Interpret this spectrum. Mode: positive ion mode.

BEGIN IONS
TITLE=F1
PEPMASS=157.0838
97.065 148 C6H9O+ (loss of C2H4O2)
100.113 17
101.880 10
140.070 61
157.084 999 C8H13O3+ (precursor)
END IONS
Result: Ion formula probably C8H13O3+. This scan alone may not settle the call. Confidence 0.71. It comes off at 51 s.
Possible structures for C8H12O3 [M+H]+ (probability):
2,2-dimethyl-3-oxocyclopentane-1-carboxylic acid, CC1(C)C(=O)CCC1C(=O)O (16%)
5-propyl-4H-pyran-3,4-diol, CCCC1=COC=C(O)C1O (4%)
something else (80%)

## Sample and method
Source: Homo sapiens
MS platform: maXis
Clinical group: deceased
Material: skin swab
Treatment: decomposition of donor body outdoors
Extract: 80% methanol
Method: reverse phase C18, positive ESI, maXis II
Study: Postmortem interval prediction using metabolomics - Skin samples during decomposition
